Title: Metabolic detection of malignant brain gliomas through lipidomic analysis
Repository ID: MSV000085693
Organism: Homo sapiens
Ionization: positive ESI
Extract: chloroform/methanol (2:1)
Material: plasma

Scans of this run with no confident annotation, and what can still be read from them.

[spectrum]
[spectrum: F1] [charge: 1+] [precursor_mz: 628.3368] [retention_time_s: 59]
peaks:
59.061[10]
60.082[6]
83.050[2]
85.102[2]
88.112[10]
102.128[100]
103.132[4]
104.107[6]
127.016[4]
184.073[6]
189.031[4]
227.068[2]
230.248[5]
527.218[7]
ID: Low-mass fragments fit 104.107 C5H14NO+, 102.128 C6H16N+, 88.112 C5H14N+, 60.082 C3H10N+, 59.061 C2H7N2+. Formula: undetermined. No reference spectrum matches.

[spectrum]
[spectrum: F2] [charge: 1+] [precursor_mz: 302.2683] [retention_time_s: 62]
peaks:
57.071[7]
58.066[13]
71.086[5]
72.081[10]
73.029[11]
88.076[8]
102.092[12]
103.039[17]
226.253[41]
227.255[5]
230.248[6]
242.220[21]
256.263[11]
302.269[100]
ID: C17H36NO3+; most likely C17H35NO3 as [M+H]+. No structure assigned. Estimated probability 0.83.
Fragment ions: 57.071 C4H9+; 58.066 C3H8N+; 71.086 C5H11+; 72.081 C4H10N+; 73.029 C3H5O2+; 88.076 C4H10NO+; 102.092 C5H12NO+; 103.039 C4H7O3+; 226.253 C15H32N+ loss of C2H4O3; 230.248 C14H32NO+ loss of C3H4O2; 256.263 C16H34NO+ loss of CH2O2; 302.269 C17H36NO3+ (precursor)

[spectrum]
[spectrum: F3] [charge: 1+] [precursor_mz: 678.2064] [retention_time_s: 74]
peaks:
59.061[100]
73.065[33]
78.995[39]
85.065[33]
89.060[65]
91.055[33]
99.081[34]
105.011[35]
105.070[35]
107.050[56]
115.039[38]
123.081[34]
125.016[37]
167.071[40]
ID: Low-mass fragments fit 115.039 C5H7O3+, 105.070 C8H9+, 91.055 C7H7+, 89.060 C4H9O2+, 59.061 C2H7N2+. Commonly read as 91.055 (benzyl or tropylium), 89.060 (polyethylene glycol unit), though other structures fit. Formula: undetermined. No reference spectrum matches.

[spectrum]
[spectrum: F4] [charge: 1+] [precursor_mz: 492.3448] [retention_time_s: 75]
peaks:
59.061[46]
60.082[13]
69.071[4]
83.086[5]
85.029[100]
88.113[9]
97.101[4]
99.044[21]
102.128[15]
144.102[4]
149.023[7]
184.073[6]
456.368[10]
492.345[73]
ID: Low-mass fragments fit 102.128 C6H16N+, 88.113 C5H14N+, 85.029 C4H5O2+, 83.086 C6H11+, 60.082 C3H10N+, 59.061 C2H7N2+. Commonly read as 85.029 (the acylcarnitine marker), though other structures fit. Formula: undetermined. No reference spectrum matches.

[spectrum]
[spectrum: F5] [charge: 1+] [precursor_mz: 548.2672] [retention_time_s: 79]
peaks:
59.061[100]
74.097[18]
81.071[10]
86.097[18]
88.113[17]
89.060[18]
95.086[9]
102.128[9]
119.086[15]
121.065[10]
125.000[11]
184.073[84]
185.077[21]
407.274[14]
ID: Low-mass fragments fit 119.086 C9H11+, 102.128 C6H16N+, 95.086 C7H11+, 89.060 C4H9O2+, 88.113 C5H14N+, 86.097 C5H12N+, 81.071 C6H9+, 74.097 C4H12N+, 59.061 C2H7N2+. Commonly read as 89.060 (polyethylene glycol unit), though other structures fit. Formula: undetermined. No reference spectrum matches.

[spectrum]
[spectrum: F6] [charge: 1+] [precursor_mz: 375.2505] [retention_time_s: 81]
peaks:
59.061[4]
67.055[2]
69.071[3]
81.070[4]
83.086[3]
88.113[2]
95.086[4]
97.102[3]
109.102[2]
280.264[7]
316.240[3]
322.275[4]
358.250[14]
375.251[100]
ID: C21H36NaO4+; most likely C21H36O4 as [M+Na]+. No structure assigned. Estimated probability 0.76.
Fragment ions: 67.055 C5H7+; 69.071 C5H9+; 81.070 C6H9+; 83.086 C6H11+; 95.086 C7H11+; 97.102 C7H13+; 109.102 C8H13+; 375.251 C21H36NaO4+ (precursor)

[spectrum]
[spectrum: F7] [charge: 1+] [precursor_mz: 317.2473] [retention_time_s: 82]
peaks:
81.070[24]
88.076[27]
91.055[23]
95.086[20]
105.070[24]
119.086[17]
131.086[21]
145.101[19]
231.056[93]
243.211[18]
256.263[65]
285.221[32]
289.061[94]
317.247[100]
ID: Losses from the precursor: CH4O to 285.221. Low-mass fragments fit 131.086 C10H11+, 119.086 C9H11+, 105.070 C8H9+, 95.086 C7H11+, 91.055 C7H7+, 88.076 C4H10NO+, 81.070 C6H9+. Commonly read as 91.055 (benzyl or tropylium), though other structures fit. Formula: undetermined. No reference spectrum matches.

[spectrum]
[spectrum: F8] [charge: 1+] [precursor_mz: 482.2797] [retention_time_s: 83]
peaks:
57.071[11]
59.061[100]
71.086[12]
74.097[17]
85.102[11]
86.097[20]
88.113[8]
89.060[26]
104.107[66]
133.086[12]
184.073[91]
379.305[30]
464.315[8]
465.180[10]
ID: Low-mass fragments fit 104.107 C5H14NO+, 89.060 C4H9O2+, 88.113 C5H14N+, 86.097 C5H12N+, 85.102 C6H13+, 74.097 C4H12N+, 71.086 C5H11+, 59.061 C2H7N2+, 57.071 C4H9+. Commonly read as 104.107 (choline), 89.060 (polyethylene glycol unit), though other structures fit. Formula: undetermined. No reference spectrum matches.

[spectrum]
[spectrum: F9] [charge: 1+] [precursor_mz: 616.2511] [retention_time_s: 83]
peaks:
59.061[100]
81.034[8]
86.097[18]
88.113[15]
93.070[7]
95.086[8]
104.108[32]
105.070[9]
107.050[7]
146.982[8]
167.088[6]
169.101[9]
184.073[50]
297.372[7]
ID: Low-mass fragments fit 105.070 C8H9+, 104.108 C5H14NO+, 95.086 C7H11+, 93.070 C7H9+, 88.113 C5H14N+, 86.097 C5H12N+, 59.061 C2H7N2+. Commonly read as 104.108 (choline), though other structures fit. Formula: undetermined. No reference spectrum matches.

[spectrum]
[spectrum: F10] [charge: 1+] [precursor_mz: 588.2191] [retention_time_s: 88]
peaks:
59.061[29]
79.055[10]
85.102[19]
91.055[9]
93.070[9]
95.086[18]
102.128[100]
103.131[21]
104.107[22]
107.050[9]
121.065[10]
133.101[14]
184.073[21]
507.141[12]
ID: Low-mass fragments fit 133.101 C10H13+, 104.107 C5H14NO+, 102.128 C6H16N+, 95.086 C7H11+, 93.070 C7H9+, 91.055 C7H7+, 85.102 C6H13+, 79.055 C6H7+, 59.061 C2H7N2+. Commonly read as 104.107 (choline), though other structures fit. Formula: undetermined. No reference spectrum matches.

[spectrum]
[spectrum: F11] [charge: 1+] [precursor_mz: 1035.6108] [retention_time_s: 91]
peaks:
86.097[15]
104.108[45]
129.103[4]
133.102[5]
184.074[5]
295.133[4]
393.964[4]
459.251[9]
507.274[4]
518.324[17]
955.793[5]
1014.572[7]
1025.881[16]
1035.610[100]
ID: Low-mass fragments fit 133.102 C10H13+, 104.108 C5H14NO+, 86.097 C5H12N+. Commonly read as 104.108 (choline), though other structures fit. Formula: undetermined. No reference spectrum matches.

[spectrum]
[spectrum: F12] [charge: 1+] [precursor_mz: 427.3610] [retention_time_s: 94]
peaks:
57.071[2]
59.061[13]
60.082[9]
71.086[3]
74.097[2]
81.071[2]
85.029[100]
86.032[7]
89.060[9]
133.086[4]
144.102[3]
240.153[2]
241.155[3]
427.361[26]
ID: Ion formula probably C25H48NO4+. The selected precursor is its M+1 isotope peak. Estimated probability 0.56.

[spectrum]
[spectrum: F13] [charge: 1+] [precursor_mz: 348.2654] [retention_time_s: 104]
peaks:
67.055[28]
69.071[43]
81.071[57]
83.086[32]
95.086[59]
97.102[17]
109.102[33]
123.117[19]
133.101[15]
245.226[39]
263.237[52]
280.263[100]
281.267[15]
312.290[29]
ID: Losses from the precursor: HCl to 312.290. Low-mass fragments fit 133.101 C10H13+, 123.117 C9H15+, 109.102 C8H13+, 97.102 C7H13+, 95.086 C7H11+, 83.086 C6H11+, 81.071 C6H9+, 69.071 C5H9+, 67.055 C5H7+. Tentative formulas, best first: C20H34N3O2+, score 0.10. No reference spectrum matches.

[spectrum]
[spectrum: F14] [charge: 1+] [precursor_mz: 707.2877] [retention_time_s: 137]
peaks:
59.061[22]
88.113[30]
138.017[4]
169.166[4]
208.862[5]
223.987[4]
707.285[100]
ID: Ion formula probably C34H54KO9P2+. This ion alone may not settle the call.

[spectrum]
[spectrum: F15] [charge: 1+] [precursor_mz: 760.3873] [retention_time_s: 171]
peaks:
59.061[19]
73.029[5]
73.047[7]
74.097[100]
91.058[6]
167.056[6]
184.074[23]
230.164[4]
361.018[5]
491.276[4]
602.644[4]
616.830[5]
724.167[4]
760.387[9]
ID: Low-mass fragments fit 74.097 C4H12N+, 59.061 C2H7N2+. Formula: undetermined. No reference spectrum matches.

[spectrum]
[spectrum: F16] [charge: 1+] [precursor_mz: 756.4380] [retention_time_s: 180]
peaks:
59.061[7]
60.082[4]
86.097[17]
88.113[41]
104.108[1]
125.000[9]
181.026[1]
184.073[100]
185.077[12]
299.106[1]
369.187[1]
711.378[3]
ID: Low-mass fragments fit 88.113 C5H14N+, 86.097 C5H12N+, 59.061 C2H7N2+. Formula: undetermined. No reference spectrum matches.

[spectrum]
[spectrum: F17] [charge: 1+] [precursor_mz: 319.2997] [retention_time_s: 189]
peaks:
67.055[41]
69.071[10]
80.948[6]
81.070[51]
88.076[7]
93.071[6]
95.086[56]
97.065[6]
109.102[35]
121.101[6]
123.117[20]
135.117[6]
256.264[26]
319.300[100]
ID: C22H39O+; most likely C22H38O as [M+H]+. No structure assigned. Estimated probability 0.79.
Possible structures for C22H38O [M+H]+ (probability): 0.22 docosa-13,16,19-trienal, CCC=CCC=CCC=CCCCCCCCCCCCC=O; 0.78 other
Fragment ions: 67.055 C5H7+; 69.071 C5H9+; 81.070 C6H9+; 93.071 C7H9+; 95.086 C7H11+; 97.065 C6H9O+; 109.102 C8H13+; 121.101 C9H13+; 123.117 C9H15+; 135.117 C10H15+; 319.300 C22H39O+ (precursor)

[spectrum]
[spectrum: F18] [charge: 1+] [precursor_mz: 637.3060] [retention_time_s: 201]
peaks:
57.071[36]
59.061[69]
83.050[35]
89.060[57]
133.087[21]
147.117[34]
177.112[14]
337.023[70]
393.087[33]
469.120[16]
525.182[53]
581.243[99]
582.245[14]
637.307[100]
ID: Ion formula probably C33H51O8P2+. Estimated probability 0.77.
Fragment ions: 57.071 C4H9+; 83.050 C5H7O+; 147.117 C11H15+; 393.087 C15H23O8P2+; 469.120 C21H27O8P2+; 525.182 C25H35O8P2+; 581.243 C29H43O8P2+ loss of C4H8; 637.307 C33H51O8P2+ (precursor)

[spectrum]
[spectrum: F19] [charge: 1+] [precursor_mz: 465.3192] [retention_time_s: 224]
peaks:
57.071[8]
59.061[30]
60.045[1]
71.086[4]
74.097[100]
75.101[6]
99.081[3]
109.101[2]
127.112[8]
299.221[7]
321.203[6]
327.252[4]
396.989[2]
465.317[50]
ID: Ion formula probably C25H46NaO6+. Much of the strong signal is not assigned to this ion.

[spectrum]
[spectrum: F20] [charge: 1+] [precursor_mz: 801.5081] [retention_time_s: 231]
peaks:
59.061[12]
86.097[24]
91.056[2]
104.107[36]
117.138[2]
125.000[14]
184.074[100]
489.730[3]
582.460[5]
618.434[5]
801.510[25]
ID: Low-mass fragments fit 104.107 C5H14NO+, 86.097 C5H12N+, 59.061 C2H7N2+. Commonly read as 104.107 (choline), though other structures fit. Formula: undetermined. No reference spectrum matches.

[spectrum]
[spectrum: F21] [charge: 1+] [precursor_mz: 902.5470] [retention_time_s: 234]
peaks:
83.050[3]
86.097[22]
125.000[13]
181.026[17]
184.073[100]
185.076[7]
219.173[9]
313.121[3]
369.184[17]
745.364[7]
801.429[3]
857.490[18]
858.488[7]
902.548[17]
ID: Losses from the precursor: C2H7N to 857.490. Low-mass fragments fit 86.097 C5H12N+. Formula: undetermined. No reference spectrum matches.

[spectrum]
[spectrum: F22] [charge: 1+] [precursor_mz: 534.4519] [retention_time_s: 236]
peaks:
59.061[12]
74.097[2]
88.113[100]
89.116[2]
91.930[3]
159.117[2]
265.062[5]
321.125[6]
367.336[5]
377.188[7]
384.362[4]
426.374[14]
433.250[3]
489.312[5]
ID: Low-mass fragments fit 88.113 C5H14N+, 59.061 C2H7N2+. Formula: undetermined. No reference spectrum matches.

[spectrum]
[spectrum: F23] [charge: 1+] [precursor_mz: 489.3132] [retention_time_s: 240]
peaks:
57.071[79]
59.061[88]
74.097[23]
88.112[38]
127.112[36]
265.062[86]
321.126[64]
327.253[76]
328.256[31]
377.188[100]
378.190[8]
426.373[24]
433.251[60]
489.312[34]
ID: C29H46O4P+; most likely C29H45O4P as [M+H]+. No structure assigned. This scan alone may not settle the call. Estimated probability 0.89.
Possible structures for C29H45O4P [M+H]+ (probability): 0.30 bis(2,4-ditert-butylphenyl) methyl phosphate, COP(=O)(Oc1ccc(C(C)(C)C)cc1C(C)(C)C)Oc1ccc(C(C)(C)C)cc1C(C)(C)C; 0.07 Cc1cc(C(C)(C)C)c(OP(=O)(O)Oc2ccc(C(C)(C)C)cc2C(C)(C)C)c(C(C)(C)C)c1 (in silico); 0.63 other
Fragment ions: 57.071 C4H9+; 127.112 C8H15O+; 265.062 C13H14O4P+; 321.126 C17H22O4P+; 377.188 C21H30O4P+; 433.251 C25H38O4P+ loss of C4H8; 489.312 C29H46O4P+ (precursor)

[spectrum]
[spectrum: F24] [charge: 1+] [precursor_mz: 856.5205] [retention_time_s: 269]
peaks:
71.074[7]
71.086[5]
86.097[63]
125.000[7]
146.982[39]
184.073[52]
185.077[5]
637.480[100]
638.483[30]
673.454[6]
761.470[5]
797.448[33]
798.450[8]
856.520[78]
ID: Losses from the precursor: C3H9N to 797.448. Low-mass fragments fit 86.097 C5H12N+, 71.086 C5H11+. Formula: undetermined. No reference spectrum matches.

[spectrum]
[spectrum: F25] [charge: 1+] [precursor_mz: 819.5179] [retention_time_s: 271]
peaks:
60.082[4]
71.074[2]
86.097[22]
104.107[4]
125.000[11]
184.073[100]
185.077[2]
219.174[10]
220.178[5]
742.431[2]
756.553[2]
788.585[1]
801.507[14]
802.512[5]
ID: Losses from the precursor: H2O to 801.507. Low-mass fragments fit 86.097 C5H12N+. Formula: undetermined. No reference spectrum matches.

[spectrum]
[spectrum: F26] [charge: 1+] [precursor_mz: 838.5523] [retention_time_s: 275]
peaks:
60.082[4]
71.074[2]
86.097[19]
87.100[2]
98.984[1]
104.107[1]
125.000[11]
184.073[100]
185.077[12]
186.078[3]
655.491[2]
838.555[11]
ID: Ion formula probably C44H82NNaO10P+. This ion alone may not settle the call. Estimated probability 0.75.
Fragment ions: 86.097 C5H12N+; 838.555 C44H82NNaO10P+ (precursor)

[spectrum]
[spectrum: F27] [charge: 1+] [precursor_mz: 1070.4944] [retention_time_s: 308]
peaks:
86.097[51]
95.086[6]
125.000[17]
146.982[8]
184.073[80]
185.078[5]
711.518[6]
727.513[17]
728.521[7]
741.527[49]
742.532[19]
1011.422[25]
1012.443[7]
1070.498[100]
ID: Losses from the precursor: C3H9N to 1011.422. Low-mass fragments fit 95.086 C7H11+, 86.097 C5H12N+. Formula: undetermined. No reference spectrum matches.

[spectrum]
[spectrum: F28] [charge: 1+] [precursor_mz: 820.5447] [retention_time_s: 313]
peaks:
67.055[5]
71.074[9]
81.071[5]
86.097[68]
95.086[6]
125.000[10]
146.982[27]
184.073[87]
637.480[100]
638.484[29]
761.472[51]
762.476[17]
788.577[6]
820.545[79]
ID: C44H80NNaO9P+; most likely C44H80NO9P as [M+Na]+. No structure assigned. Estimated probability 0.75.
Fragment ions: 67.055 C5H7+; 81.071 C6H9+; 86.097 C5H12N+; 95.086 C7H11+; 146.982 C2H5NaO4P+; 761.472 C41H71NaO9P+ loss of C3H9N; 820.545 C44H80NNaO9P+ (precursor)

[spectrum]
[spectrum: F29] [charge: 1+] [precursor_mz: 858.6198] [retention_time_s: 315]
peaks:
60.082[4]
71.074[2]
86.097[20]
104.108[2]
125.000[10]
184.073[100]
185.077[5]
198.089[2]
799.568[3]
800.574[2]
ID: Ion formula probably C47H89NO10P+. Estimated probability 0.50.
Fragment ions: 86.097 C5H12N+; 125.000 C2H6O4P+
